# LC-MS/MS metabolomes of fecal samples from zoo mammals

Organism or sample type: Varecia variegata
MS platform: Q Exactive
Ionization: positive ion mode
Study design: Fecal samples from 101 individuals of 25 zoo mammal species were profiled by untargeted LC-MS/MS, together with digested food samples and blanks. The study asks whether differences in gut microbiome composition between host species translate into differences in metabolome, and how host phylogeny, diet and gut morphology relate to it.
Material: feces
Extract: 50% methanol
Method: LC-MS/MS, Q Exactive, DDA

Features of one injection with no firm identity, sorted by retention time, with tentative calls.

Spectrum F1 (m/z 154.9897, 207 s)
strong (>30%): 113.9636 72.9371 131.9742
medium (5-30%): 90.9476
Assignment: Likely inorganic or metal-containing ion.

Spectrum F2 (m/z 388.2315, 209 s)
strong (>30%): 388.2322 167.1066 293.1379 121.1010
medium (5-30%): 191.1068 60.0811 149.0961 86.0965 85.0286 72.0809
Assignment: Tentatively the lipid CAR 12:2;O3 (C19H33NO7, [M+H]+).
Fragment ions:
388.2322: precursor
293.1379: C16H21O5+ (loss of C3H13NO2)
191.1068: C12H15O2+
167.1066: C10H15O2+
149.0961: C10H13O+
121.1010: C9H13+
86.0965: C5H12N+
85.0286: C4H5O2+
72.0809: C4H10N+
60.0811: C3H10N+

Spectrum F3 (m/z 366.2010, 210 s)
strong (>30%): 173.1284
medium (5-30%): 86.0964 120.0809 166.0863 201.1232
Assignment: [M+H]+ of C18H27N3O5; a weak lead is Ser-Leu-Phe, CC(C)CC(NC(=O)C(N)CO)C(=O)NC(Cc1ccccc1)C(=O)O or something close to it. Likely class: Polypeptides.
Fragment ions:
201.1232: C9H17N2O3+
173.1284: C8H17N2O2+
166.0863: C9H12NO2+
120.0809: C8H10N+
86.0964: C5H12N+
Chance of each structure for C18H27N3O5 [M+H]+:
Ser-Leu-Phe, CC(C)CC(NC(=O)C(N)CO)C(=O)NC(Cc1ccccc1)C(=O)O 0.26
Ser-Ile-Phe, CCC(C)C(NC(=O)C(N)CO)C(=O)NC(Cc1ccccc1)C(=O)O 0.07
other 0.67

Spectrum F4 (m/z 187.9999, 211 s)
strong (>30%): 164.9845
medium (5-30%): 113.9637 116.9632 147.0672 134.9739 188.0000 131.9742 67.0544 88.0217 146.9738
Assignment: Likely inorganic or metal-containing ion.

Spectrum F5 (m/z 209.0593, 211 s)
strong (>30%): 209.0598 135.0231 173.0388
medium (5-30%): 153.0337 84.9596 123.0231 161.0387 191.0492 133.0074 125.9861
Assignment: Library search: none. Ranked ion formulas (unconfirmed): C14H9O2+, score 0.86. Precursor loses H2O to 191.0492, 2 H2O to 173.0388.

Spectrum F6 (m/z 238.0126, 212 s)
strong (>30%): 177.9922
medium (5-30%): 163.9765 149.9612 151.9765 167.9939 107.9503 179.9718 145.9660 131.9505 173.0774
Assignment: Likely inorganic or metal-containing ion.

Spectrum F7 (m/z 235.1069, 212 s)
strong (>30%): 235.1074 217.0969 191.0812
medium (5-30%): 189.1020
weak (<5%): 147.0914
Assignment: Tentatively 4-(2-hydroxyethyl)-6,7-dimethyl-1H-quinoxaline-2,3-dione, Cc1cc2[nH]c(=O)c(=O)n(CCO)c2cc1C (C12H14N2O3, [M+H]+).
Fragment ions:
235.1074: precursor
217.0969: C12H13N2O2+ (loss of H2O)
191.0812: C10H11N2O2+ (loss of C2H4O)
189.1020: C11H13N2O+ (loss of CH2O2)
147.0914: C9H11N2+ (loss of C3H4O3)
Chance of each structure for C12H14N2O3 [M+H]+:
4-(2-hydroxyethyl)-6,7-dimethyl-1H-quinoxaline-2,3-dione, Cc1cc2[nH]c(=O)c(=O)n(CCO)c2cc1C 0.56
other 0.44

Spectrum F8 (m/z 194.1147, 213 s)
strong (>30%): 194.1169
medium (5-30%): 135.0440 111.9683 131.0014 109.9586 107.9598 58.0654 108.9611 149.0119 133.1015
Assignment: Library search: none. No formula scored well. Fragments with one fitting formula: 58.0654 C3H8N+.

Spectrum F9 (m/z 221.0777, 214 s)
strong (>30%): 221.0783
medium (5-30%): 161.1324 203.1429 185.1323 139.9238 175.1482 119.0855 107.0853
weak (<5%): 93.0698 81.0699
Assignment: Likely formula C10H14O4 ([M+Na]+, ion C10H14NaO4+).

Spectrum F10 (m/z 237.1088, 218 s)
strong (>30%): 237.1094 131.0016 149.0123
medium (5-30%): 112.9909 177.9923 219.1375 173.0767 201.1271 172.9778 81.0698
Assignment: Ion formula C11H18NaO4+; adduct and structure open. Another ion of the same compound would help confirm this. Some main peaks are unassigned, so the spectrum may be mixed.

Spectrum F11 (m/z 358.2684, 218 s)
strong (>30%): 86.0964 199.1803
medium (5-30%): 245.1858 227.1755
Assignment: Likely formula C18H35N3O4 ([M+H]+, ion C18H36N3O4+).
Fragment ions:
245.1858: C12H25N2O3+
227.1755: C12H23N2O2+
199.1803: C11H23N2O+
86.0964: C5H12N+
Chance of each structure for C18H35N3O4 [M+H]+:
Leu-leu-leu, CC(C)CC(N)C(=O)NC(CC(C)C)C(=O)NC(CC(C)C)C(=O)O 0.15
Ile-Ile-Ile, CCC(C)C(N)C(=O)NC(C(=O)NC(C(=O)O)C(C)CC)C(C)CC 0.04
other 0.81

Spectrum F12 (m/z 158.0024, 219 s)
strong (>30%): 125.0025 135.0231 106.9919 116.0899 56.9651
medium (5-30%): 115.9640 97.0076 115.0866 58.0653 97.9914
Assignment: Probably not a sample metabolite as such: calcium adduct ion, CaC6H4N3+.

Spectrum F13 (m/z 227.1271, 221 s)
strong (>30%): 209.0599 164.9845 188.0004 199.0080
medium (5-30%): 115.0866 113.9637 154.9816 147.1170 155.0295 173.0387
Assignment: Ion formula C12H19O4+; adduct and structure open. A better scan would help confirm this. Some main peaks are unassigned, so the spectrum may be mixed.

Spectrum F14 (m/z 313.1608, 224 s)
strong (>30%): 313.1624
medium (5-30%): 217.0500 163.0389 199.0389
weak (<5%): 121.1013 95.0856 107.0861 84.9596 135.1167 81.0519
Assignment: Best ion formula, uncertain: C14H26NaO6+. Another ion of the same compound would help confirm this.

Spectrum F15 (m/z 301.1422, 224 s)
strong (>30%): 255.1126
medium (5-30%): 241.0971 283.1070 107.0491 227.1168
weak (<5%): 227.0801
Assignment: Best ion formula, uncertain: C18H21O4+. A better scan would help confirm this. Some main peaks are unassigned, so the spectrum may be mixed.

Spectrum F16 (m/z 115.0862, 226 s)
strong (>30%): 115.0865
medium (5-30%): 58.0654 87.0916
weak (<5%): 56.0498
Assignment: Tentatively 1,3-Dimethyl-2-imidazolidinone, CN1CCN(C)C1=O (C5H10N2O, [M+H]+).
Fragment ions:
115.0865: precursor
87.0916: C4H11N2+ (loss of CO)
58.0654: C3H8N+ (loss of C2H3NO)
56.0498: C3H6N+ (loss of C2H5NO)
Chance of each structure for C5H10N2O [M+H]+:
1,3-Dimethyl-2-imidazolidinone, CN1CCN(C)C1=O 0.68
1-methylpiperazin-2-one, CN1CCNCC1=O 0.07
other 0.25

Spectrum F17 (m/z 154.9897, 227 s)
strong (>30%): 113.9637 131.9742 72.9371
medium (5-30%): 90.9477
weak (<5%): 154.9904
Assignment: Likely inorganic or metal-containing ion.

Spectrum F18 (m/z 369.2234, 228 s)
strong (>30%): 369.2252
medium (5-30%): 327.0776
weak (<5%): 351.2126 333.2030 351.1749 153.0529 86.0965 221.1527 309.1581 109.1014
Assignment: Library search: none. No formula scored well. Precursor loses 2 H2O to 333.2030. Fragments with one fitting formula: 109.1014 C8H13+, 86.0965 C5H12N+. Possible markers: 86.0965 (leucine or isoleucine immonium).

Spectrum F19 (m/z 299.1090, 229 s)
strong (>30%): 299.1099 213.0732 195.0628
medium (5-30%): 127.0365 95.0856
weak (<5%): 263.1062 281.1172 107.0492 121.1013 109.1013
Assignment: Tentatively 3R-[3R-(3R-Hydroxybutyryloxy)-butyryloxy)buteric acid, CC(O)CC(=O)OC(C)CC(=O)OC(C)CC(=O)O (C12H20O7, [M+Na]+).
Fragment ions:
299.1099: precursor
213.0732: C8H14NaO5+ (loss of C4H6O2)
195.0628: C8H12NaO4+
127.0365: C4H8NaO3+
121.1013: C9H13+
109.1013: C8H13+
107.0492: C7H7O+
95.0856: C7H11+
Chance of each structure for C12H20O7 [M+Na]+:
3R-[3R-(3R-Hydroxybutyryloxy)-butyryloxy)buteric acid, CC(O)CC(=O)OC(C)CC(=O)OC(C)CC(=O)O 0.68
other 0.32

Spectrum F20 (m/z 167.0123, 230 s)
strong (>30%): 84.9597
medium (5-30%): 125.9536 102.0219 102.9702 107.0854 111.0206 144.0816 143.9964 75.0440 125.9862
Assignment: Probably not a sample metabolite as such: calcium adduct ion, CaC5H7N2O2+.

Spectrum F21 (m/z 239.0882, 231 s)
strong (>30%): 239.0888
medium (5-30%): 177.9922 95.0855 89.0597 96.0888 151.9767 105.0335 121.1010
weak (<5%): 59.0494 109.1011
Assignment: Best ion formula, uncertain: C10H16NaO5+. Another ion of the same compound would help confirm this.

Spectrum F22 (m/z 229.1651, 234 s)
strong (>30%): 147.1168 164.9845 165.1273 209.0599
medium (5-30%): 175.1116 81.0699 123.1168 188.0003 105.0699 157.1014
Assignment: Ion formula C10H21N4O2+; adduct and structure open. A better scan would help confirm this. Some main peaks are unassigned, so the spectrum may be mixed.

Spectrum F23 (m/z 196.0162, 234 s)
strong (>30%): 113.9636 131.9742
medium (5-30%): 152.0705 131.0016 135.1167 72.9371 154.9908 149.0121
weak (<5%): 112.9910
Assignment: Probably not a sample metabolite as such: iron adduct ion, FeC6H10N3O+.

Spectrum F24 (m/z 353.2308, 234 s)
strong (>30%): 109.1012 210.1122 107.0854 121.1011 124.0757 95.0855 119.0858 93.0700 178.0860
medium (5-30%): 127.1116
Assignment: Likely formula C20H32O5 ([M+H]+, ion C20H33O5+).
Fragment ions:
127.1116: C8H15O+
121.1011: C9H13+
119.0858: C9H11+
109.1012: C8H13+
107.0854: C8H11+
95.0855: C7H11+
93.0700: C7H9+
Chance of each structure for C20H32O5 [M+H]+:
Neorustmicin D, CCC1OC(=O)C(C)C(O)C(=O)CC(C)=CC(C)C(O)C(C)=CC1C 0.06
Narbonolide, CCC1OC(=O)C(C)C(=O)C(C)C(O)C(C)CC(C)C(=O)C=CC1C 0.06
other 0.88

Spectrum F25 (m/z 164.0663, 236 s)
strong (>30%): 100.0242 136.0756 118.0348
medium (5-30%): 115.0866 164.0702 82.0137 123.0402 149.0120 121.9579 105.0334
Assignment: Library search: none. No formula scored well.

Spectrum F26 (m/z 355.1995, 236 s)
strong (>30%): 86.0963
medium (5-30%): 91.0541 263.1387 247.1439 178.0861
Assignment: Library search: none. Ranked ion formulas (unconfirmed): C21H27N2O3+, score 0.57. If right, neutral C21H26N2O3, [M+H]+. If C21H27N2O3+: assigned ions: 263.1387 C14H19N2O3+, 247.1439 C14H19N2O2+, 178.0861 C10H12NO2+, 91.0541 C7H7+, 86.0963 C5H12N+.

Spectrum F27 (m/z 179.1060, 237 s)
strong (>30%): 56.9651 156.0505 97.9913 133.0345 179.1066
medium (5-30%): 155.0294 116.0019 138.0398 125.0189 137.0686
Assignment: Likely formula C11H14O2 ([M+H]+, ion C11H15O2+). Some main peaks are unassigned, so the spectrum may be mixed.

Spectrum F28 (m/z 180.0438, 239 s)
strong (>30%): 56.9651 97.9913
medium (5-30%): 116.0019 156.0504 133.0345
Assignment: Probably not a sample metabolite as such: calcium adduct ion, CaC6H10N3O+.

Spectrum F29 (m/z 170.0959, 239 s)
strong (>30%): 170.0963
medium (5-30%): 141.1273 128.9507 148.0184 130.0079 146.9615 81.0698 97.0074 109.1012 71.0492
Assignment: Best ion formula, uncertain: C12H12N+.

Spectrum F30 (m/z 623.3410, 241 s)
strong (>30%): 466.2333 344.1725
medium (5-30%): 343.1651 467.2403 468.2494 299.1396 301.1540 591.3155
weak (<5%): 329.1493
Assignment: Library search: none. Ranked ion formulas (unconfirmed): C34H47N4O7+, score 0.09.

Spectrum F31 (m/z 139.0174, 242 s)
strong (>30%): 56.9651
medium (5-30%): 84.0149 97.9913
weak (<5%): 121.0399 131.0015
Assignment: Probably not a sample metabolite as such: calcium adduct ion, CaC4H7N2O+.

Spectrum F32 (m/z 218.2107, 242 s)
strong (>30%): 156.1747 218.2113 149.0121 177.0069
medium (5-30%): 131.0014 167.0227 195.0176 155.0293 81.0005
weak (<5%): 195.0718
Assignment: Likely formula C12H27NO2 ([M+H]+, ion C12H28NO2+).

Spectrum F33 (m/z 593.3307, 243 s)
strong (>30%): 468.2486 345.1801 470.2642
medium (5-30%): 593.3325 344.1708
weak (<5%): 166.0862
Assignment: Tentatively Urobilinogen, CCC1=C(C)C(Cc2[nH]c(Cc3[nH]c(CC4NC(=O)C(C)=C4CC)c(C)c3CCC(=O)O)c(CCC(=O)O)c2C)NC1=O (C33H44N4O6, [M+H]+).
Fragment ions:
593.3325: precursor
470.2642: C26H36N3O5+
468.2486: C26H34N3O5+
345.1801: C19H25N2O4+
166.0862: C9H12NO2+
Chance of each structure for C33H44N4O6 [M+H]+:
Urobilinogen, CCC1=C(C)C(Cc2[nH]c(Cc3[nH]c(CC4NC(=O)C(C)=C4CC)c(C)c3CCC(=O)O)c(CCC(=O)O)c2C)NC1=O 0.58
CCC=C(C)C(Cc1[nH]c(C=C2N=C(CC3NC(=O)C(C)=C3CC)C(C)=C2CCC(=O)O)c(CCC(=O)O)c1C)NC=O 0.04
CCC1=C(C)C(Cc2[nH]c(Cc3[nH]c(CC4NC(=O)C(CC)=C4C)c(C)c3CCC(=O)O)c(CCC(=O)O)c2C)NC1=O 0.04
other 0.34

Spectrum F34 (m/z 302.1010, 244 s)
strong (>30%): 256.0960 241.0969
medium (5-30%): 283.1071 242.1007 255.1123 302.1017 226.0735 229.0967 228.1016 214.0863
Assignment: Best ion formula, uncertain: C16H16NO5+.
